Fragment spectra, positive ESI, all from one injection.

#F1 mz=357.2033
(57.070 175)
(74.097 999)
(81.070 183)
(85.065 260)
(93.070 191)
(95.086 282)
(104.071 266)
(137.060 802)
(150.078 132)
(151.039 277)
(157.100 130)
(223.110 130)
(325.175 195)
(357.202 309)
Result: Tentative composition C20H30NaO4+. tR 6.5 min.
Assigned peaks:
- 57.070 C4H9+
- 81.070 C6H9+
- 85.065 C5H9O+
- 93.070 C7H9+
- 95.086 C7H11+
- 137.060 C8H9O2+
- 151.039 C8H7O3+
- 223.110 C14H16NaO+ loss of C6H14O3
- 357.202 precursor

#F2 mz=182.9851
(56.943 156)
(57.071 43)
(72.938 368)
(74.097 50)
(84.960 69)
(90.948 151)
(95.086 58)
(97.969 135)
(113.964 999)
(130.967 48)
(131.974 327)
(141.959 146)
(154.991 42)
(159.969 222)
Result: Reads as inorganic or metal-containing ion. tR 6.5 min.

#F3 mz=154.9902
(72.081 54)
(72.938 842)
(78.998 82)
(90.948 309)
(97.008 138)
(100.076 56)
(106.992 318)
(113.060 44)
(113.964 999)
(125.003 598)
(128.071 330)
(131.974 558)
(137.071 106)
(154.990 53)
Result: Reads as iron adduct ion (FeC4H7N2O+). tR 6.6 min.

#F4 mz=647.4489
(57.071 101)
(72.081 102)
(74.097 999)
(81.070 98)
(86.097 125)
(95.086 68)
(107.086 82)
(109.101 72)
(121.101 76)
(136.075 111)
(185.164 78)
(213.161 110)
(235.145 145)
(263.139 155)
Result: Low-mass fragments fit 136.075 C8H10NO+, 109.101 C8H13+, 107.086 C8H11+, 95.086 C7H11+, 86.097 C5H12N+, 81.070 C6H9+, 74.097 C4H12N+. Formula: undetermined. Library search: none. tR 6.6 min.

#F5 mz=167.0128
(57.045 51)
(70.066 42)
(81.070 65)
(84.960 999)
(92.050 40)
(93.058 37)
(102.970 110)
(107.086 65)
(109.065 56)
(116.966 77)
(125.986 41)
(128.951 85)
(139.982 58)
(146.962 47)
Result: Reads as inorganic or metal-containing ion. This scan alone may not settle the call. tR 6.6 min.

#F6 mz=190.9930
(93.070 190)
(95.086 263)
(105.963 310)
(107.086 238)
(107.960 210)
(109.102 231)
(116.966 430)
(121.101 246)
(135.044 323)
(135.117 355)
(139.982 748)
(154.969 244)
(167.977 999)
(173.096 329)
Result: Reads as inorganic or metal-containing ion. This scan alone may not settle the call. tR 6.6 min.

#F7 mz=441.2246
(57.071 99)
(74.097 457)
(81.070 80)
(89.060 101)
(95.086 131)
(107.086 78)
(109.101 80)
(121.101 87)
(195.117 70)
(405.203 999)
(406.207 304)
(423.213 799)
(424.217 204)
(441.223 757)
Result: Ion C24H34NaO6+, likely [M+Na]+ of C24H34O6; structure open. tR 6.7 min.

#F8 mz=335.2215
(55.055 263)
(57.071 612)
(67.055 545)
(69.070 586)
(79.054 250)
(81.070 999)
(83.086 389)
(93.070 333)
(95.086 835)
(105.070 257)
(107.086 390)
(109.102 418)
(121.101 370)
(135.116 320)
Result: Ion C20H31O4+, likely [M+H]+ of C20H30O4; structure open. This scan alone may not settle the call. tR 6.7 min.
Assigned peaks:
- 55.055 C4H7+
- 57.071 C4H9+
- 67.055 C5H7+
- 69.070 C5H9+
- 79.054 C6H7+
- 81.070 C6H9+
- 83.086 C6H11+
- 93.070 C7H9+
- 95.086 C7H11+
- 105.070 C8H9+
- 107.086 C8H11+
- 109.102 C8H13+

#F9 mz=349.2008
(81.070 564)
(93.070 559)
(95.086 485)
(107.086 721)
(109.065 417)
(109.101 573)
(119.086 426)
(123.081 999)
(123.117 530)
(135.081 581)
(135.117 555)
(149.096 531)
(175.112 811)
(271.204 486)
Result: Ion C20H29O5+, likely [M+H]+ of C20H28O5; structure open. tR 6.7 min.
Assigned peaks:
- 81.070 C6H9+
- 93.070 C7H9+
- 95.086 C7H11+
- 107.086 C8H11+
- 109.065 C7H9O+
- 109.101 C8H13+
- 119.086 C9H11+
- 123.081 C8H11O+
- 135.081 C9H11O+
- 149.096 C10H13O+
- 175.112 C12H15O+ loss of C8H14O4

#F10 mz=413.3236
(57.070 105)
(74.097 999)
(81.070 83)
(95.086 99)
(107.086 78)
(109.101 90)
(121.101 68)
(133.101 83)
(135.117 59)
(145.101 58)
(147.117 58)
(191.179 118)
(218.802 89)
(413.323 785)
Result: Low-mass fragments fit 109.101 C8H13+, 107.086 C8H11+, 95.086 C7H11+, 81.070 C6H9+, 74.097 C4H12N+. Formula: undetermined. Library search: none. tR 6.7 min.

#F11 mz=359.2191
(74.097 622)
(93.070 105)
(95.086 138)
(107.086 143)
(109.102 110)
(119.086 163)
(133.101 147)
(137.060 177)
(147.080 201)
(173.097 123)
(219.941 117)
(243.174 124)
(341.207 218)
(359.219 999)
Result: Tentative composition C20H32NaO4+. tR 6.7 min.
Candidates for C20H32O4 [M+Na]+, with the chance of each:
- PGB1, CCCCCC(O)C=CC1=C(CCCCCCC(=O)O)C(=O)CC1: 0.10
- none of these: 0.90
Assigned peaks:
- 93.070 C7H9+
- 95.086 C7H11+
- 107.086 C8H11+
- 109.102 C8H13+
- 119.086 C9H11+
- 137.060 C8H9O2+
- 147.080 C10H11O+
- 173.097 C12H13O+ loss of C8H19NaO3
- 243.174 C17H23O+ loss of C3H9NaO3
- 359.219 precursor

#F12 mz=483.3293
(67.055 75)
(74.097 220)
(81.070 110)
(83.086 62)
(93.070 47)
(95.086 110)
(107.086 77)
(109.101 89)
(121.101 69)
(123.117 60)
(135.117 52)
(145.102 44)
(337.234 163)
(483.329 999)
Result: Low-mass fragments fit 109.101 C8H13+, 107.086 C8H11+, 95.086 C7H11+, 93.070 C7H9+, 83.086 C6H11+, 81.070 C6H9+, 74.097 C4H12N+. Formula: undetermined. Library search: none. tR 6.8 min.

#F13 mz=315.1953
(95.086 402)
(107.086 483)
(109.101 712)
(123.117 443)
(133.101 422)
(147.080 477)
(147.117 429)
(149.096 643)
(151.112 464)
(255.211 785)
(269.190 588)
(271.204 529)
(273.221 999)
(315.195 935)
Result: Composition C20H27O3+; not identified further. tR 6.8 min.
Candidates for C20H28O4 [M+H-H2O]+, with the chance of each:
- CC(C)c1ccc2c(c1)C(OO)CC1C(C)(C(=O)O)CCCC21C: 0.06
- CC(C)(O)c1ccc2c(c1)C(O)CC1C(C)(C(=O)O)CCCC21C: 0.04
- none of these: 0.90
Assigned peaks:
- 95.086 C7H11+
- 107.086 C8H11+
- 109.101 C8H13+
- 147.080 C10H11O+ loss of C10H16O2
- 149.096 C10H13O+ loss of C10H14O2
- 151.112 C10H15O+ loss of C10H12O2
- 269.190 C19H25O+ loss of CH2O2
- 315.195 precursor

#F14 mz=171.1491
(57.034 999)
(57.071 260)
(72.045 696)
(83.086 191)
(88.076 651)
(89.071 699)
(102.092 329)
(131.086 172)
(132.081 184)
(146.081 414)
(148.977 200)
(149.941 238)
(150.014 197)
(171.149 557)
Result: Ion C9H19N2O+, likely [M+H]+ of C9H18N2O; structure open. tR 6.8 min.
Assigned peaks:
- 57.034 C3H5O+ loss of C6H14N2
- 57.071 C4H9+ loss of C5H10N2O
- 72.045 C3H6NO+ loss of C6H13N
- 83.086 C6H11+ loss of C3H8N2O
- 88.076 C4H10NO+ loss of C5H9N
- 89.071 C3H9N2O+ loss of C6H10
- 102.092 C5H12NO+ loss of C4H7N
- 171.149 precursor

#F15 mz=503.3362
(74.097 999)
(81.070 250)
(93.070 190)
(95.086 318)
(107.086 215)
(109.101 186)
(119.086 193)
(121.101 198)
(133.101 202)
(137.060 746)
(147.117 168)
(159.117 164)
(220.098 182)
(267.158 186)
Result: Composition C30H47O6+; not identified further. tR 6.8 min.
Assigned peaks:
- 81.070 C6H9+
- 93.070 C7H9+
- 95.086 C7H11+
- 107.086 C8H11+
- 109.101 C8H13+
- 119.086 C9H11+
- 137.060 C8H9O2+
- 267.158 C15H23O4+

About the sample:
Source given for the study: environmental samples
MS platform: Q Exactive HF
Preparation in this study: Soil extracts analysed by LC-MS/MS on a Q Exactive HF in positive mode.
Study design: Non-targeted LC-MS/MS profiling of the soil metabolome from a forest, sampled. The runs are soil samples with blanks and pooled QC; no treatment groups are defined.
Setting: forest
Material: forest soil
Method: positive mode LC-MS/MS, Q Exactive HF
Dataset: Tuebingen Forest Soil Meta-Metabolome
Accession: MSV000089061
